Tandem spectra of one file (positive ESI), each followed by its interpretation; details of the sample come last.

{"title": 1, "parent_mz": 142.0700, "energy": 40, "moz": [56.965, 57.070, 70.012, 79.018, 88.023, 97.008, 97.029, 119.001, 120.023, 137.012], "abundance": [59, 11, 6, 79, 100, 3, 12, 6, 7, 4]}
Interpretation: No annotation. RT = 8.8 min

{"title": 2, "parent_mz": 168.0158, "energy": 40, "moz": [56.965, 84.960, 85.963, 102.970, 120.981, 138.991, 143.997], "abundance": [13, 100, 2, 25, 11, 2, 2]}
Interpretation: Likely inorganic or metal-containing ion. Estimated probability 0.80. RT = 8.8 min

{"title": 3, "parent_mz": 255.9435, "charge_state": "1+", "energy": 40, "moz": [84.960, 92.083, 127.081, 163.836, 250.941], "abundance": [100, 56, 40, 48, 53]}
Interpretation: Likely inorganic or metal-containing ion. Estimated probability 0.65. RT = 8.8 min

{"title": 4, "parent_mz": 400.2901, "charge_state": "1+", "energy": 40, "moz": [59.050, 89.060, 159.886, 273.187], "abundance": [44, 100, 22, 21], "assignment": ["C3H7O+", "C4H9O2+", "", ""]}
Interpretation: Best ion formula, uncertain: C18H42NO8+. A better scan would help confirm this. Estimated probability 0.73. RT = 8.8 min.
Chance of each structure for C18H38O8 [M+NH4]+: 1,4-bis[2-[2-(2-methoxyethoxy)ethoxy]ethoxy]butane, COCCOCCOCCOCCCCOCCOCCOCCOC 0.15; COCCOCCOCCOCCOCCOCCOCCOC(C)C 0.04; other 0.81

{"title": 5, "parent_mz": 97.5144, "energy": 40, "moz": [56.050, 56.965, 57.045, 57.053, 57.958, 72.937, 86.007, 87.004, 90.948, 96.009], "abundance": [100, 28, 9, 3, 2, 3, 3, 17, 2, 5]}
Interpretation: Not annotated. The spectrum may be mixed. RT = 8.8 min

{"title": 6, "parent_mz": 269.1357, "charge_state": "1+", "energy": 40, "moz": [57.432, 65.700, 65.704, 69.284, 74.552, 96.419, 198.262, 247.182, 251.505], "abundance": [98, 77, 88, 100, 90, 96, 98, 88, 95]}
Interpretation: Best ion formula, uncertain: C12H22NaO5+. Another ion of the same compound would help confirm this. Some main peaks are unassigned, so the spectrum may be mixed. RT = 8.8 min

{"title": 7, "parent_mz": 251.1249, "charge_state": "1+", "energy": 40, "moz": [76.970, 112.015, 193.083, 251.125], "abundance": [22, 21, 60, 100], "assignment": ["", "C5H4O3+•", "C9H14NaO3+ loss of C3H6O", "precursor"]}
Interpretation: Best ion formula, uncertain: C12H20NaO4+. Estimated probability 0.81. RT = 8.9 min

{"title": 8, "parent_mz": 179.0634, "charge_state": "1+", "energy": 40, "moz": [56.965, 105.035, 135.013, 136.022, 159.821, 164.040, 170.863, 179.064], "abundance": [34, 2, 4, 19, 2, 20, 3, 100], "assignment": ["", "", "C7H5NS+•", "C7H6NS+ loss of C2H5N", "", "C8H8N2S+•", "", "precursor"]}
Interpretation: Best ion formula, uncertain: C9H11N2S+. The call may need more than this one scan. Estimated probability 0.84. RT = 8.9 min.
Chance of each structure: N,N-dimethyl-1,3-benzothiazol-2-amine, CN(C)c1nc2ccccc2s1 as [M+H]+ 0.13; N,N-dimethyl-1,3-benzothiazol-1-ium-1-amine, CN(C)[s+]1cnc2ccccc21 as [M]+ 0.04; other 0.83

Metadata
Species: Canis lupus familiaris
MS platform: Thermo Q Exactive Orbitrap
Material: serum
Sample: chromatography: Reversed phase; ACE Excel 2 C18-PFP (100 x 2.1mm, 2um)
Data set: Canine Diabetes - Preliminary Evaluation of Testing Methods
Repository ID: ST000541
